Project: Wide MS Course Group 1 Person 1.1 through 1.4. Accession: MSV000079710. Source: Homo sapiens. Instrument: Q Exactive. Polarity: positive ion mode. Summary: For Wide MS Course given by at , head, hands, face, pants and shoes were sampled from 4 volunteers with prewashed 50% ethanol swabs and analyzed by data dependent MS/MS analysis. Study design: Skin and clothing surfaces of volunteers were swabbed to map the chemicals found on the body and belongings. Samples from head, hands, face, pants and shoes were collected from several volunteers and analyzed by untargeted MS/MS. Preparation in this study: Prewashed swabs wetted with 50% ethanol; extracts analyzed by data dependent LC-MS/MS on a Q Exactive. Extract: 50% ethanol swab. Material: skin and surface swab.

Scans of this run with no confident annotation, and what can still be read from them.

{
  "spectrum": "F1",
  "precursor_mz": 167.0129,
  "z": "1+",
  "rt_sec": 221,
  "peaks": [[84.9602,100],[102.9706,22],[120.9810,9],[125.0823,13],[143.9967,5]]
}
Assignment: Likely inorganic or metal-containing ion. Estimated probability 0.80.

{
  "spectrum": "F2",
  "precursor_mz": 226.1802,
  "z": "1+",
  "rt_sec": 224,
  "peaks": [[79.0551,10,"C6H7+ (C7H17NO2 lost)"],[81.0704,35,"C6H9+ (C7H15NO2 lost)"],[83.0861,30,"C6H11+ (C7H13NO2 lost)"],[84.9609,18],[90.9770,30],[93.0704,22,"C7H9+ (C6H15NO2 lost)"],[95.0860,32,"C7H11+ (C6H13NO2 lost)"],[97.0660,15],[97.1023,18],[107.0860,29,"C8H11+ (C5H13NO2 lost)"],[109.0660,6],[109.1014,24,"C8H13+ (C5H11NO2 lost)"],[111.0815,12,"C7H11O+ (C6H13NO lost)"],[113.9648,14],[121.1026,25],[123.0819,12],[125.0975,14],[131.9752,7],[135.1180,7],[155.0718,12],[162.0096,18],[163.0046,17],[163.1478,29,"C12H19+ (CH5NO2 lost)"],[163.9421,12],[180.1744,58,"C12H22N+ (CH2O2 lost)"],[181.9526,6],[209.1554,14],[226.1798,100,"precursor"]]
}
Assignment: Likely formula C13H23NO2 ([M+H]+, ion C13H24NO2+). Estimated probability 0.81.

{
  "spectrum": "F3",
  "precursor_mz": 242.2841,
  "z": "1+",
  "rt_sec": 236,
  "peaks": [[81.0708,1],[93.0711,1],[95.0869,2],[99.0448,1],[109.1034,1],[123.0817,1],[130.1597,1,"C8H20N+ (C8H16 lost)"],[142.1590,10,"C9H20N+ (C7H16 lost)"],[143.1641,1],[161.0847,1],[161.1332,1],[180.1760,1],[184.2081,3],[186.2217,5,"C12H28N+ (C4H8 lost)"],[187.2266,1],[226.1839,3],[227.2031,1],[236.0942,1],[242.2839,100,"precursor"]]
}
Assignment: Likely Tetrabutylammonium, CCCC[N+](CCCC)(CCCC)CCCC (C16H36N, [M]+). Estimated probability 0.89.
Candidates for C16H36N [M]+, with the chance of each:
Tetrabutylammonium, CCCC[N+](CCCC)(CCCC)CCCC, p=0.89
other, p=0.11

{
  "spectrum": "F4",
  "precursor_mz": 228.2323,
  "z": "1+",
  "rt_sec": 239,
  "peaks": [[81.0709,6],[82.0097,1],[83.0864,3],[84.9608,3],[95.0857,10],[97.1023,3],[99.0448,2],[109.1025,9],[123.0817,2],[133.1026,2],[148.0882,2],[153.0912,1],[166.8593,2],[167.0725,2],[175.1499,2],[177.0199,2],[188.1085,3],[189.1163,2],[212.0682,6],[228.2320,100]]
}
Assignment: The ion is C14H30NO+. This scan alone may not settle the call.

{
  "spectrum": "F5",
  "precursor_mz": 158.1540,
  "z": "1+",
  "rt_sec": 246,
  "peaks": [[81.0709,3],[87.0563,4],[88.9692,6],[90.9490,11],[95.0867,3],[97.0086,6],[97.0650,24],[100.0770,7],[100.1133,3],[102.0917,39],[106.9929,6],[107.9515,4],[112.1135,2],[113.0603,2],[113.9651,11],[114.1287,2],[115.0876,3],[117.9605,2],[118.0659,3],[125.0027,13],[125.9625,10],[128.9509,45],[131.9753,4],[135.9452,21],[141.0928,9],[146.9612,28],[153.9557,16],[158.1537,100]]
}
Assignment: Tentative composition C9H20NO+. Much of the strong signal is not assigned to this ion.

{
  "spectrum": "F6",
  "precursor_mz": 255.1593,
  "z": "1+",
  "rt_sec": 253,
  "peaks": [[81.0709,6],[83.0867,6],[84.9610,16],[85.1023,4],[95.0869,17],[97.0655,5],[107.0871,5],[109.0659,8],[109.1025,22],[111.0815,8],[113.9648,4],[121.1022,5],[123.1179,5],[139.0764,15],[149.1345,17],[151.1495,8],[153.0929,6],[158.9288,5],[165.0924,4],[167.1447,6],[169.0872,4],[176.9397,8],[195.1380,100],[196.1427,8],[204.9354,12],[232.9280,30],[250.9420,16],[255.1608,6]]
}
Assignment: Tentative composition C14H23O4+. This scan alone may not settle the call.

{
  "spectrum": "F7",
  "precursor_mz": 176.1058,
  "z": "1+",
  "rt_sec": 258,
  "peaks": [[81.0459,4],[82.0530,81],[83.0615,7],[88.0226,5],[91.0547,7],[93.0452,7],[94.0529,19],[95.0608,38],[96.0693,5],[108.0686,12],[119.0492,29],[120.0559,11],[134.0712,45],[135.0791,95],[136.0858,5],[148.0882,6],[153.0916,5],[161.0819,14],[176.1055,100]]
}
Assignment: Low-mass fragments fit 134.0712 C7H8N3+, 120.0559 C6H6N3+, 91.0547 C7H7+. No formula scored well. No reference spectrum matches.

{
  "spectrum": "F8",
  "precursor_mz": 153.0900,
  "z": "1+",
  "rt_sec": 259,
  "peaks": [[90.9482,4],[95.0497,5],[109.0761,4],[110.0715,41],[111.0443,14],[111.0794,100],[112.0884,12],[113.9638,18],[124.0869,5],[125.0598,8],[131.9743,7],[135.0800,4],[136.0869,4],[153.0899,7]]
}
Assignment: Neutral losses: C2H2O to 111.0794, C3H6 to 111.0443. Low-mass fragments fit 125.0598 C7H9O2+, 124.0869 C6H10N3+, 111.0443 C6H7O2+, 110.0715 C5H8N3+, 95.0497 C6H7O+. No formula scored well. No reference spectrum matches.
